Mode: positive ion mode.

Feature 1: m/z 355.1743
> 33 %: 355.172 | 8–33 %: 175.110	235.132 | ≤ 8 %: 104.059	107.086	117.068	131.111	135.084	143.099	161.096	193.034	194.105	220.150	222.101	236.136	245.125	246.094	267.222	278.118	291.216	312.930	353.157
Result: Ion formula probably C16H28NaO7+. Another ion of the same compound would help confirm this. Eluted at 4.2 min.

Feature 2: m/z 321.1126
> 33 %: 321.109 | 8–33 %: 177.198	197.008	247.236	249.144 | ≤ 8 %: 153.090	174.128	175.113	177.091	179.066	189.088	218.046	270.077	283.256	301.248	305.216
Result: Ion formula probably C18H18NaO4+. Another ion of the same compound would help confirm this. Eluted at 1.6 min.

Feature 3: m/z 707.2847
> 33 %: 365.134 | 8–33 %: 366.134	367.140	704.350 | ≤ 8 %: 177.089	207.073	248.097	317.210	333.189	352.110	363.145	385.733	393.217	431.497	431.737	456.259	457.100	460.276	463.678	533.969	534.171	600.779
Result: [2M+Na]+ of C20H22O5; a weak lead is Di(propylene glycol) dibenzoate, CC(COCC(C)OC(=O)c1ccccc1)OC(=O)c1ccccc1 or something close to it. Another ion of the same compound would help confirm this. Estimated probability 0.50. Eluted at 4.8 min.
Annotated peaks: 457.100 C28H18NaO5+; 363.145 C19H23O7+

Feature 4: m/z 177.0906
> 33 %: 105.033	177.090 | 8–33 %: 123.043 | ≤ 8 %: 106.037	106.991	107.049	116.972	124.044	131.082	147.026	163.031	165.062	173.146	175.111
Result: Ion formula probably C11H13O2+. Possibly formed in the source. Estimated probability 0.71. Eluted at 4.7 min.
Annotated peaks: 177.090 C11H13O2+ (precursor); 123.043 C7H7O2+ (C4H6 lost); 107.049 C7H7O+ (C4H6O lost); 105.033 C7H5O+ (C4H8O lost)

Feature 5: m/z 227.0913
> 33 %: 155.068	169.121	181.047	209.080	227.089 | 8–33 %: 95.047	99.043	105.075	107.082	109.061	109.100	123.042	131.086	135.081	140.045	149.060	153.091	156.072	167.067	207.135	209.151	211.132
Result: Ion formula probably C11H15O5+. Estimated probability 0.86. Eluted at 2.3 min.
Annotated peaks: 227.089 C11H15O5+ (precursor); 209.080 C11H13O4+ (H2O lost); 181.047 C9H9O4+ (C2H6O lost); 155.068 C8H11O3+ (C3H4O2 lost); 153.091 C9H13O2+ (C2H2O3 lost); 149.060 C9H9O2+ (C2H6O3 lost); 135.081 C9H11O+ (C2H4O4 lost); 131.086 C10H11+ (CH4O5 lost); 123.042 C7H7O2+ (C4H8O3 lost); 109.100 C8H13+ (C3H2O5 lost); 99.043 C5H7O2+ (C6H8O3 lost); 95.047 C6H7O+ (C5H8O4 lost)
Structure candidates for C11H14O5 [M+H]+, most likely first: COc1cc(C(=O)CCO)cc(OC)c1O (0.35); 4-hydroxy-3-(2-hydroxypropyl)-5-methoxybenzoic acid, COc1cc(C(=O)O)cc(CC(C)O)c1O (0.05); not listed (0.60)

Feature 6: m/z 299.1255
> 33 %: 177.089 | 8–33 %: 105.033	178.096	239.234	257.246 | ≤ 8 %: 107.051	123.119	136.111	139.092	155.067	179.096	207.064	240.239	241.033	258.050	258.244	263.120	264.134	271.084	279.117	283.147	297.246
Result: C18H19O4+; most likely C18H18O4 as [M+H]+. No structure assigned. A better scan would help confirm this. Estimated probability 0.87. Eluted at 1.8 min.
Annotated peaks: 207.064 C11H11O4+ (C7H8 lost); 177.089 C11H13O2+ (C7H6O2 lost); 105.033 C7H5O+ (C11H14O3 lost)
Structure candidates for C18H18O4 [M+H]+, most likely first: 4-benzoyloxybutyl benzoate, O=C(OCCCCOC(=O)c1ccccc1)c1ccccc1 (0.14); 3-benzoyloxybutyl benzoate, CC(CCOC(=O)c1ccccc1)OC(=O)c1ccccc1 (0.07); 3-benzoyloxybutan-2-yl benzoate, CC(OC(=O)c1ccccc1)C(C)OC(=O)c1ccccc1 (0.04); 2-benzoyloxybutyl benzoate, CCC(COC(=O)c1ccccc1)OC(=O)c1ccccc1 (0.04); not listed (0.71)

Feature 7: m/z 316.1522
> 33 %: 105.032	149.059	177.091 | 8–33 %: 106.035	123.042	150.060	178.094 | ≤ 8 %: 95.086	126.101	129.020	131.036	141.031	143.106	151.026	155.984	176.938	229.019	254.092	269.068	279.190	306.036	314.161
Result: Ion formula probably C18H22NO4+. A better scan would help confirm this. Estimated probability 0.74. Eluted at 1.6 min.
Annotated peaks: 177.091 C11H13O2+ (C7H9NO2 lost); 149.059 C9H9O2+ (C9H13NO2 lost); 143.106 C8H15O2+ (C10H7NO2 lost); 123.042 C7H7O2+ (C11H15NO2 lost); 105.032 C7H5O+; 95.086 C7H11+

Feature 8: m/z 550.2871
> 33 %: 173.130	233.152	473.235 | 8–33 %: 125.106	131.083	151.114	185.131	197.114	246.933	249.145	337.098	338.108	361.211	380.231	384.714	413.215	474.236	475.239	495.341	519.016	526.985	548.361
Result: Ion formula probably C25H44NO12+. Estimated probability 0.60. Eluted at 5.1 min.
Annotated peaks: 473.235 C23H37O10+ (C2H7NO2 lost); 413.215 C21H33O8+ (C4H11NO4 lost); 338.108 C12H20NO10+; 249.145 C15H21O3+; 233.152 C15H21O2+; 185.131 C14H17+; 173.130 C13H17+; 131.083 C10H11+

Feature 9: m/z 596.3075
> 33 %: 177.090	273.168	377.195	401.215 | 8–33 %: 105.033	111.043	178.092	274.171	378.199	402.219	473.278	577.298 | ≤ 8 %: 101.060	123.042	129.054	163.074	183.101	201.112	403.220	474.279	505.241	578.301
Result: Ion formula probably C31H47O11+. What was isolated is the M+1 isotope of that ion. Estimated probability 0.53. Eluted at 6.1 min.

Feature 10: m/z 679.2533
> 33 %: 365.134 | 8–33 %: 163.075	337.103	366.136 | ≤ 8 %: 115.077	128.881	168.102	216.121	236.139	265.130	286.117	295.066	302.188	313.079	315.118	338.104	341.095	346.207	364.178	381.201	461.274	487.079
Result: Ion formula probably C38H40NaO10+. Another ion of the same compound would help confirm this. Estimated probability 0.72. Eluted at 3.0 min.
Annotated peaks: 313.079 C19H14NaO3+; 295.066 C10H15O10+; 163.075 C10H11O2+

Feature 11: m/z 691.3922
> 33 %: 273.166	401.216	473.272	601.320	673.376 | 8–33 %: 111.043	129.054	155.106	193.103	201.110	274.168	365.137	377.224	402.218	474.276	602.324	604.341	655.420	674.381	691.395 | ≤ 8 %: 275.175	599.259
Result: C34H59O14+; most likely C34H58O14 as [M+H]+. No structure assigned. Estimated probability 0.72. Eluted at 5.5 min.
Annotated peaks: 673.376 C34H57O13+ (H2O lost); 601.320 C30H49O12+ (C4H10O2 lost); 473.272 C24H41O9+; 401.216 C20H33O8+; 377.224 C29H29+; 365.137 C22H21O5+; 275.175 C21H23+; 273.166 C14H25O5+; 201.110 C10H17O4+; 155.106 C9H15O2+; 129.054 C6H9O3+; 111.043 C6H7O2+

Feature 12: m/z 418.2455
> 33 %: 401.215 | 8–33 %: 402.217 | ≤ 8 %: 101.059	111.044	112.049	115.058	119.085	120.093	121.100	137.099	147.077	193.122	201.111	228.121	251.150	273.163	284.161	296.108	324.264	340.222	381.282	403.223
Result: [M+NH4]+ of C20H32O8; best candidate, uncertain: (AA-BD)2 cylic, O=C1CCCCC(=O)OCCCCOC(=O)CCCCC(=O)OCCCCO1. Estimated probability 0.54. Eluted at 5.2 min.
Annotated peaks: 401.215 C20H33O8+ (NH3 lost); 201.111 C10H17O4+; 193.122 C12H17O2+; 111.044 C6H7O2+; 101.059 C5H9O2+
Structure candidates for C20H32O8 [M+NH4]+, most likely first: (AA-BD)2 cylic, O=C1CCCCC(=O)OCCCCOC(=O)CCCCC(=O)OCCCCO1 (0.54); not listed (0.46)

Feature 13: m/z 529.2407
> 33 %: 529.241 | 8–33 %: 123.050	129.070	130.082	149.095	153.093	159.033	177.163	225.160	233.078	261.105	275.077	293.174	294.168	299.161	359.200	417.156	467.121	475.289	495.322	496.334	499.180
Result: Composition C24H42KO10+; not identified further. Another ion of the same compound would help confirm this. Eluted at 4.7 min.

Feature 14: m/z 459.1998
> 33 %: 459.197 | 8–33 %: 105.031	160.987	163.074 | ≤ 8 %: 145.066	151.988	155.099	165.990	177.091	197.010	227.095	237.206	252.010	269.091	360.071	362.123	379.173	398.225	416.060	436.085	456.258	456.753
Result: Ion formula probably C23H32NaO8+. Another ion of the same compound would help confirm this. Eluted at 6.0 min.

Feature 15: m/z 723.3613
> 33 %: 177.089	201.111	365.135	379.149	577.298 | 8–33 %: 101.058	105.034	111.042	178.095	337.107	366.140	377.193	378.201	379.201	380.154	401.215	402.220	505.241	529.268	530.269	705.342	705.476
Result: Ion formula probably C37H55O14+. Another ion of the same compound would help confirm this. Estimated probability 0.60. Eluted at 6.4 min.
Annotated peaks: 705.342 C37H53O13+ (H2O lost); 577.298 C31H45O10+ (C6H10O4 lost); 401.215 C20H33O8+; 379.201 C28H27O+; 377.193 C21H29O6+; 201.111 C10H17O4+; 177.089 C11H13O2+; 111.042 C6H7O2+; 105.034 C7H5O+; 101.058 C5H9O2+

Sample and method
Organism: Homo sapiens
Instrument: maXis
Material: skin swab
Dataset: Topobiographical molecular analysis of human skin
